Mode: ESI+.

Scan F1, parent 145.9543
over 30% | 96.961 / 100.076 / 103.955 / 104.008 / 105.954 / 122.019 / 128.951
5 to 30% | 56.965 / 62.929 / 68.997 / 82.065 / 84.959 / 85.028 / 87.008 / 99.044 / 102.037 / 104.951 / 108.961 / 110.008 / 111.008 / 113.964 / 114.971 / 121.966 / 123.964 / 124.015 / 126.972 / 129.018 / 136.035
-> Likely inorganic or metal-containing ion. Confidence 0.80. It comes off at 115 s.

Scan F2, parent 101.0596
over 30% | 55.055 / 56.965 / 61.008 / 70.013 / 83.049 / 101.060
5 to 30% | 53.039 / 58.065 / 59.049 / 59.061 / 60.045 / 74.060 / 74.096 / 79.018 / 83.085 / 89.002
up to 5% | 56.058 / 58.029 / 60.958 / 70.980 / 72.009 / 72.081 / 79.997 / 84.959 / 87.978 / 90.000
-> Fragments with one fitting formula: 60.045 C2H6NO+, 59.061 C2H7N2+, 59.049 C3H7O+, 55.055 C4H7+. It comes off at 117 s.

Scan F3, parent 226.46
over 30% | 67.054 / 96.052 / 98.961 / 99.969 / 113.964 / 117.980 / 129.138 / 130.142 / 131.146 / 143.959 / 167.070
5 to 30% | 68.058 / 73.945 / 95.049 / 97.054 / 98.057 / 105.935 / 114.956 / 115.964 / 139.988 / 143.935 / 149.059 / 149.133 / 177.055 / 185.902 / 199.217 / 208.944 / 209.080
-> No annotation. It comes off at 119 s.

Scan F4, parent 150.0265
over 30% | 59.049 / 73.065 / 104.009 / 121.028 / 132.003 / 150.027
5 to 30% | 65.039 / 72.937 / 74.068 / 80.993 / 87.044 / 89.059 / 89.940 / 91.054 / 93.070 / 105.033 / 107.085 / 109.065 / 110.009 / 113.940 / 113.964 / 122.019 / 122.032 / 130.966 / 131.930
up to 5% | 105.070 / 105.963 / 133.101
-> Not annotated. It comes off at 120 s.

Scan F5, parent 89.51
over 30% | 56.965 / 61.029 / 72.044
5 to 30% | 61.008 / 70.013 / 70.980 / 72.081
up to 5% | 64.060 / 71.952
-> Not annotated. It comes off at 122 s.

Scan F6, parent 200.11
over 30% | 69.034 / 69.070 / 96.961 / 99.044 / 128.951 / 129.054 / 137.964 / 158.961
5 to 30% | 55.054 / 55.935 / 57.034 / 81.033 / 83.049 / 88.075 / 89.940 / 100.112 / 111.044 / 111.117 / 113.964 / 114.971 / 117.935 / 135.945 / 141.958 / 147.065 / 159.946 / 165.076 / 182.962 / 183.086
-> Fragments with one fitting formula: 111.117 C8H15+, 100.112 C6H14N+, 88.075 C4H10NO+, 69.070 C5H9+, 57.034 C3H5O+, 55.054 C4H7+. It comes off at 123 s.

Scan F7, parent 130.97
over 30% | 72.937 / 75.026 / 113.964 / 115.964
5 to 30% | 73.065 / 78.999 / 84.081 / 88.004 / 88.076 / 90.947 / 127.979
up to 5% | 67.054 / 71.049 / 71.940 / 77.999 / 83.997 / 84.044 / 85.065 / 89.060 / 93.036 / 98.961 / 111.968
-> Unknown. It comes off at 123 s.

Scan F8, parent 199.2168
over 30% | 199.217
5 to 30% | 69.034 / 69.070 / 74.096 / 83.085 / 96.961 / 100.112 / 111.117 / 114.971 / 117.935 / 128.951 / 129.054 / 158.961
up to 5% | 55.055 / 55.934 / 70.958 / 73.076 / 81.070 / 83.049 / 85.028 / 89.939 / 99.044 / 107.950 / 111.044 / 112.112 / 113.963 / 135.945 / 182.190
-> Fragments with one fitting formula: 112.112 C7H14N+, 111.117 C8H15+, 100.112 C6H14N+, 83.085 C6H11+, 74.096 C4H12N+, 73.076 C3H9N2+, 69.070 C5H9+, 55.055 C4H7+. It comes off at 132 s.

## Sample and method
The study covers: Bacteria, Fungi
Acquired on: Q Exactive Plus
Study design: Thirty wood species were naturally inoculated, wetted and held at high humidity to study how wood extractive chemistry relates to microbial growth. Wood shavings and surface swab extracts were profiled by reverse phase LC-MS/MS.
Sample: extract: ethanol swab extract; method: reverse phase LC-MS/MS, Q Exactive Plus; material: surface swab extract (ethanol) of wetted wood coupon
Project: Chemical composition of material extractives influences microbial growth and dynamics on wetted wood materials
Keywords: metabolomics, built environment, wood
MassIVE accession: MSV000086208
